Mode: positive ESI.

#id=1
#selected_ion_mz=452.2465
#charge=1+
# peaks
	70.065,32 [C4H8N+]
	72.081,48 [C4H10N+]
	86.097,49 [C5H12N+]
	110.071,68 [C5H8N3+]
	136.076,36 [C8H10NO+]
	166.062,57 [C7H8N3O2+]
	209.140,26 [C10H17N4O+]
	237.135,100 [C11H17N4O2+]
	324.190,25 [C14H27N3NaO4+]
	452.249,81 [C19H35N5NaO6+ (precursor)]
Result: C19H35N5NaO6+; most likely C19H35N5O6 as [M+Na]+. No structure assigned. (p = 0.71). tR 0.9 min.

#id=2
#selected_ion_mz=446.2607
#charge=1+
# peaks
	70.066,34 [C4H8N+]
	72.081,76 [C4H10N+]
	84.045,23 [C4H6NO+]
	84.081,24 [C5H10N+]
	86.097,100 [C5H12N+]
	129.102,29 [C6H13N2O+]
	147.113,20 [C6H15N2O2+]
	173.129,20 [C8H17N2O2+]
	201.123,37 [C9H17N2O3+]
	446.262,15 [C19H36N5O7+ (precursor)]
Result: C19H36N5O7+; most likely C19H35N5O7 as [M+H]+. No structure assigned. This scan alone may not settle the call. (p = 0.92). tR 0.9 min.
Ranked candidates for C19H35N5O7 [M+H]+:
  CC(C)CC(NC(=O)C(CO)NC(=O)C(CCC(N)=O)NC(=O)C(N)C(C)C)C(=O)O (in silico): 0.09
  CCC(C)C(NC(=O)C(CO)NC(=O)C(CCC(N)=O)NC(=O)C(N)C(C)C)C(=O)O (in silico): 0.05
  none of these: 0.86

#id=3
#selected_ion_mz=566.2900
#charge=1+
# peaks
	70.065,14 [C4H8N+]
	72.081,9 [C4H10N+]
	110.071,88 [C5H8N3+]
	166.062,62 [C7H8N3O2+]
	209.141,25 [C10H17N4O+]
	220.108,41 [C11H14N3O2+]
	223.155,9
	237.134,100
	251.151,25 [C12H19N4O2+]
	350.219,24 [C17H28N5O3+]
Result: Best ion formula, uncertain: C25H40N7O8+. (p = 0.75). tR 0.8 min.

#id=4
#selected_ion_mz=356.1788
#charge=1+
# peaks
	70.065,48 [C4H8N+]
	72.081,19 [C4H10N+]
	84.081,38 [C5H10N+]
	86.097,54 [C5H12N+]
	110.071,36 [C5H8N3+]
	129.102,33 [C6H13N2O+]
	199.069,32 [C6H12N2NaO4+]
	243.096,50 [C8H16N2NaO5+]
	312.152,25 [C12H23N3NaO5+ loss of C2H4O]
	356.180,100 [C14H27N3NaO6+ (precursor)]
Result: C14H27N3NaO6+; most likely C14H27N3O6 as [M+Na]+. No structure assigned. (p = 0.80). tR 0.9 min.

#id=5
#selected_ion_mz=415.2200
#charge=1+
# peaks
	70.065,80 [C4H8N+]
	72.081,31 [C4H10N+]
	84.045,15 [C4H6NO+]
	84.081,27 [C5H10N+]
	86.097,100 [C5H12N+]
	110.071,12 [C5H8N3+]
	129.103,22 [C6H13N2O+]
	147.113,13 [C6H15N2O2+]
	155.082,19 [C7H11N2O2+]
	215.139,12 [C10H19N2O3+]
Result: Best ion formula, uncertain: C18H31N4O7+. (p = 0.77). tR 0.8 min.

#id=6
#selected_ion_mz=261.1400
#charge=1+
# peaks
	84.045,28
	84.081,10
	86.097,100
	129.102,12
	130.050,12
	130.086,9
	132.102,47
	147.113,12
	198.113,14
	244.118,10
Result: Fragments with one fitting formula: 147.113 C6H15N2O2+, 132.102 C6H14NO2+, 130.086 C6H12NO2+, 129.102 C6H13N2O+, 86.097 C5H12N+, 84.081 C5H10N+, 84.045 C4H6NO+. Commonly read as 86.097 (leucine or isoleucine immonium), 84.045 (glutamate or glutamine fragment), though other structures fit. tR 0.9 min.

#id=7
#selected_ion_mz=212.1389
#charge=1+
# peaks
	55.055,14 [C4H7+]
	70.065,31 [C4H8N+]
	72.081,100 [C4H10N+]
	74.060,13 [C3H8NO+]
	86.097,79 [C5H12N+]
	110.071,67 [C5H8N3+]
	113.964,13
	128.107,14 [C7H14NO+ loss of C3H4N2O]
	188.924,31
	193.930,36
Result: Best ion formula, uncertain: C10H18N3O2+. (p = 0.75). tR 0.9 min.

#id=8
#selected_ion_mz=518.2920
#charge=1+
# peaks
	70.066,57 [C4H8N+]
	72.081,43 [C4H10N+]
	84.045,34 [C4H6NO+]
	86.097,100 [C5H12N+]
	102.055,36 [C4H8NO2+]
	129.102,42 [C6H13N2O+]
	175.119,48 [C6H15N4O2+]
	187.072,27
	197.129,26 [C10H17N2O2+]
	518.293,88 [C21H40N7O8+ (precursor)]
Result: C21H40N7O8+; most likely C21H39N7O8 as [M+H]+. No structure assigned. Class: Polypeptides. This scan alone may not settle the call. (p = 0.89). tR 0.9 min.
Ranked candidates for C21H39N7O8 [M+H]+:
  CC(C)CC(N)C(=O)NC(C(=O)NC(CCC(=O)O)C(=O)NC(CCCNC(=N)N)C(=O)O)C(C)O (in silico): 0.10
  none of these: 0.90

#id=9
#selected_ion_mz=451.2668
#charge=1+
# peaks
	70.065,42 [C4H8N+]
	72.081,100 [C4H10N+]
	84.081,35 [C5H10N+]
	86.097,43 [C5H12N+]
	110.071,94 [C5H8N3+]
	166.061,77 [C7H8N3O2+]
	220.109,27 [C11H14N3O2+]
	237.135,95 [C11H17N4O2+]
	251.148,12
	350.220,55
Result: Best ion formula, uncertain: C21H35N6O5+. This scan alone may not settle the call. (p = 0.75). tR 0.8 min.

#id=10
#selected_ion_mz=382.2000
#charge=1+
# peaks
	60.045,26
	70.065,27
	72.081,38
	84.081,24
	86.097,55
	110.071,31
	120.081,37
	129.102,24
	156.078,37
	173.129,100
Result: Fragments with one fitting formula: 173.129 C8H17N2O2+, 129.102 C6H13N2O+, 120.081 C8H10N+, 110.071 C5H8N3+, 86.097 C5H12N+, 84.081 C5H10N+, 72.081 C4H10N+, 70.065 C4H8N+, 60.045 C2H6NO+. Commonly read as 120.081 (phenylalanine immonium), 110.071 (histidine immonium), 86.097 (leucine or isoleucine immonium), though other structures fit. tR 0.9 min.

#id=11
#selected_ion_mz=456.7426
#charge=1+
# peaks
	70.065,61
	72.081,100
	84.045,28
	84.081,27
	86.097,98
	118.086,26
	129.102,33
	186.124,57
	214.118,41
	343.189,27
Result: Fragments with one fitting formula: 129.102 C6H13N2O+, 118.086 C5H12NO2+, 86.097 C5H12N+, 84.081 C5H10N+, 84.045 C4H6NO+, 72.081 C4H10N+, 70.065 C4H8N+. Commonly read as 86.097 (leucine or isoleucine immonium), 84.081 (lysine or pipecolate immonium), 84.045 (glutamate or glutamine fragment), though other structures fit. tR 0.9 min.

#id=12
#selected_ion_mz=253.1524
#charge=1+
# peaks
	60.045,43 [C2H6NO+]
	70.065,14 [C4H8N+]
	84.081,23 [C5H10N+]
	86.097,26 [C5H12N+]
	110.071,24
	120.081,68 [C8H10N+]
	136.076,15 [C8H10NO+]
	166.086,55 [C9H12NO2+ loss of C2H10NNaO]
	207.113,17
	253.152,100 [C11H22N2NaO3+ (precursor)]
Result: Best ion formula, uncertain: C11H22N2NaO3+. Class: Carboxylic acids and derivatives. (p = 0.72). tR 0.9 min.

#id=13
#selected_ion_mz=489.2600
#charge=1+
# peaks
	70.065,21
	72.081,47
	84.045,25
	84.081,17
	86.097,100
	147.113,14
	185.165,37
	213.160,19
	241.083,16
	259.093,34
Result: Formula candidates: C26H37N2O7+, score 0.33. Fragments with one fitting formula: 147.113 C6H15N2O2+, 86.097 C5H12N+, 84.081 C5H10N+, 84.045 C4H6NO+, 72.081 C4H10N+, 70.065 C4H8N+. Commonly read as 86.097 (leucine or isoleucine immonium), 84.081 (lysine or pipecolate immonium), 84.045 (glutamate or glutamine fragment), though other structures fit. tR 0.9 min.

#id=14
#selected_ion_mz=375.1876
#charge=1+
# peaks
	70.066,50 [C4H8N+]
	72.081,50 [C4H10N+]
	84.081,32 [C5H10N+]
	86.097,100 [C5H12N+]
	87.055,35 [C3H7N2O+]
	102.055,55 [C4H8NO2+]
	129.102,33 [C6H13N2O+]
	130.086,33 [C6H12NO2+]
	147.113,39 [C6H15N2O2+]
	216.098,41 [C8H14N3O4+]
Result: C15H27N4O7+; most likely C15H26N4O7 as [M+H]+. No structure assigned. This scan alone may not settle the call. (p = 0.75). tR 0.9 min.

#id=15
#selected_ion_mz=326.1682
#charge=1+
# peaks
	70.065,39 [C4H8N+]
	72.081,15 [C4H10N+]
	86.097,22 [C5H12N+]
	110.071,23 [C5H8N3+]
	169.059,21 [C5H10N2NaO3+]
	211.144,12 [C11H19N2O2+]
	213.085,59 [C7H14N2NaO4+]
	213.124,29 [C10H17N2O3+]
	282.143,19 [C11H21N3NaO4+ loss of C2H4O]
	326.169,100 [C13H25N3NaO5+ (precursor)]
Result: C13H25N3NaO5+; most likely C13H25N3O5 as [M+Na]+. No structure assigned. (p = 0.71). tR 0.9 min.

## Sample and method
Source: Mus musculus
Instrument: Q Exactive
Method: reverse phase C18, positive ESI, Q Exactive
Material: caecum
Extract: methanol-water (1:1)
Dataset: ABX 3D Mouse Plates 1-16
